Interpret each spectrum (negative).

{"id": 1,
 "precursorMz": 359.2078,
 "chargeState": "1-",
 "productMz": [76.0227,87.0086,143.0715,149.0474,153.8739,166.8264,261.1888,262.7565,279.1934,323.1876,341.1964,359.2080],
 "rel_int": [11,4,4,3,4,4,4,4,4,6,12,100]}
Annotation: Mass differences fit H2O to 341.1964. Fragment formulas: 341.1964 C18H29O6-, 323.1876 C18H27O5-. Best ion formula, uncertain: C18H31O7-. Eluted at 9.5 min. Collision energy 30.

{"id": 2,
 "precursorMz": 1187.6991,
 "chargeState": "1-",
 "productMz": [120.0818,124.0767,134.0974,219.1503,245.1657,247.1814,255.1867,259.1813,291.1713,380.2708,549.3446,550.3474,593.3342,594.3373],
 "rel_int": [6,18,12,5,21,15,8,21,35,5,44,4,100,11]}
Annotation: Unknown. Eluted at 9.5 min. Collision energy 30.

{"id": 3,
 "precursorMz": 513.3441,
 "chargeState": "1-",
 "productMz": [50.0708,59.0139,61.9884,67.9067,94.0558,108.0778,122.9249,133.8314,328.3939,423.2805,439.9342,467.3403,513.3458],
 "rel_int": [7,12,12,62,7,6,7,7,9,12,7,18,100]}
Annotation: Composition C28H49O8-; not identified further. This scan alone may not settle the call. Eluted at 10.1 min. Collision energy 30.

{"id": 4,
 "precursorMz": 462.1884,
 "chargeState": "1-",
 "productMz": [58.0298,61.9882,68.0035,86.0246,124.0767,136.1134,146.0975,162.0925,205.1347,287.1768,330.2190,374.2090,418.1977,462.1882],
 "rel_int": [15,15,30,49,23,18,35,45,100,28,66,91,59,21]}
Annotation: Mass differences fit CO2 to 418.1977. Formula candidates: C22H28N3O8- (score 0.78, explains 86%). Assuming C22H28N3O8-: main product ions: 374.2090 C20H28N3O4-, 205.1347 C12H17N2O-. Eluted at 9.9 min. Collision energy 30.

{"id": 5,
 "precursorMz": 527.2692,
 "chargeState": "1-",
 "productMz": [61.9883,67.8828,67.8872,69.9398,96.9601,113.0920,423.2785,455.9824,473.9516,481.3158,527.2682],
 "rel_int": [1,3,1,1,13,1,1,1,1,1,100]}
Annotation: Formula candidates: C27H43O8S- (score 0.15, explains 38%). Eluted at 9.7 min. Collision energy 30.

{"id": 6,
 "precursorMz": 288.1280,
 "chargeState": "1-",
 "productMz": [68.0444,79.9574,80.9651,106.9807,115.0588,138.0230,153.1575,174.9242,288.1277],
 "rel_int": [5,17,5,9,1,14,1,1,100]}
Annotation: Fragments: 138.0230 C3H8NO3S-, 115.0588 C6H11S-, 106.9807 C2H3O3S-, 80.9651 HO3S-. C13H22NO4S-; most likely C13H23NO4S as [M-H]-. No structure assigned. Confidence 0.72. Eluted at 9.8 min. Collision energy 30.
Candidates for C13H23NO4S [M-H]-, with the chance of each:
- CC1CC2CC(C1)CC(C)(C(=O)NCS(=O)(=O)O)C2: 26%
- CC1C=CCCC(C)(C(=O)NCCS(=O)(=O)O)CC1: 10%
- O=C(NCCS(=O)(=O)O)C1CCC2CCCCC2C1 (in silico): 3%
- other: 61%

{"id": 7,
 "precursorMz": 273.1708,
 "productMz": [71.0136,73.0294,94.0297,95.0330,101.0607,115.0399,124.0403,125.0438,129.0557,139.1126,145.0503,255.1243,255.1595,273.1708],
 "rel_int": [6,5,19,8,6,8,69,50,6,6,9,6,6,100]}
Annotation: Assigned ions: 255.1595 C14H23O4-, 145.0503 C6H9O4-, 139.1126 C9H15O-, 115.0399 C5H7O3-, 101.0607 C5H9O2-, 71.0136 C3H3O2-. Best ion formula, uncertain: C14H25O5-. Much of the strong signal is not assigned to this ion. Eluted at 9.5 min. Collision energy 30.

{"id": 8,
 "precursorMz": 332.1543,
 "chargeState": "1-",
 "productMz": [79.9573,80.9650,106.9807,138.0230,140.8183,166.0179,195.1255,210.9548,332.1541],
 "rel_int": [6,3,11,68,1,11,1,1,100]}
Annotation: Formula candidates: C15H26NO5S- (score 0.90, explains 90%). If right, neutral C15H27NO5S, [M-H]-. Eluted at 10.5 min. Collision energy 30.

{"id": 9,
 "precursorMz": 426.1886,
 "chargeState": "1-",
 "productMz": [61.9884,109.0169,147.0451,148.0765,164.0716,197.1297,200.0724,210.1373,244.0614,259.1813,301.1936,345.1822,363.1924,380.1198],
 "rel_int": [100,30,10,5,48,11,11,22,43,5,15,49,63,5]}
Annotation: Formula candidates: C19H28N3O8- (score 0.69, explains 88%). Assuming C19H28N3O8-: peaks explained: 301.1936 C18H25N2O2-, 259.1813 C16H23N2O-, 200.0724 C12H10NO2-, 197.1297 C10H17N2O2-, 164.0716 C9H10NO2-, 147.0451 C9H7O2-. Eluted at 9.5 min. Collision energy 30.

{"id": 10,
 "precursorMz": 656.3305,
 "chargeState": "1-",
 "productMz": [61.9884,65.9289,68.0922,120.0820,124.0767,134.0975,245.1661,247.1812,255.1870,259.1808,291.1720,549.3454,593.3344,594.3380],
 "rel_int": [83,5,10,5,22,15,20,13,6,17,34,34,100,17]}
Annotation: No confident match or formula. Eluted at 9.5 min. Collision energy 30.

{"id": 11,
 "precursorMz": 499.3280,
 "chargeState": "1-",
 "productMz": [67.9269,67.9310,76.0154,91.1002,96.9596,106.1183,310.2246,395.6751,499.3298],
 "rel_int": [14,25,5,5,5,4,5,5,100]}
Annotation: Best ion formula, uncertain: C27H47O8-. This scan alone may not settle the call. Eluted at 9.6 min. Collision energy 30.

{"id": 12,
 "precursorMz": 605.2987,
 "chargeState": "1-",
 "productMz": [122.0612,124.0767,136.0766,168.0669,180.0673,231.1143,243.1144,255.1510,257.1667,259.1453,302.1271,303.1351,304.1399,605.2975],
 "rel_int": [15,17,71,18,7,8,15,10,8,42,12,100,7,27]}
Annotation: Formula candidates: C33H41N4O7- (score 0.09, explains 100%). Eluted at 10.2 min. Collision energy 30.

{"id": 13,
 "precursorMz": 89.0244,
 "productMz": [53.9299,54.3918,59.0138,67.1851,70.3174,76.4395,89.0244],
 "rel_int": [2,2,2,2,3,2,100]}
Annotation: Mass differences fit CH2O to 59.0138. Composition C3H5O3-; not identified further. This scan alone may not settle the call. Eluted at 9.5 min. Collision energy 30.

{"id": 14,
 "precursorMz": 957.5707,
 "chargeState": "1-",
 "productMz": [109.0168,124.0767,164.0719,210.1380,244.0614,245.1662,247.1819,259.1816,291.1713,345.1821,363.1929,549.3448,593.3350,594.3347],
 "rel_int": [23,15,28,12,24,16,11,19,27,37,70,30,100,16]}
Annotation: No confident match or formula. Eluted at 9.5 min. Collision energy 30.

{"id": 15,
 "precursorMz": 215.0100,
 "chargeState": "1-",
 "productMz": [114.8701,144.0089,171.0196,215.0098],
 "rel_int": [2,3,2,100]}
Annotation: Mass differences fit CO2 to 171.0196. Best ion formula, uncertain: C10H3N2O4-. Confidence 0.56. Eluted at 9.5 min. Collision energy 30.
Candidates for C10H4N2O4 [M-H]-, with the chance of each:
- pyrrolo[3,4-f]isoindole-1,3,5,7-tetrone, O=c1[nH]c(=O)c2cc3c(=O)[nH]c(=O)c3cc12: 30%
- 1,7-dihydropyrrolo[3,2-f]indole-2,3,5,6-tetrone, O=c1[nH]c2cc3[nH]c(=O)c(=O)c3cc2c1=O: 7%
- other: 63%

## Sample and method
Instrument: Thermo Scientific Q Exactive Plus
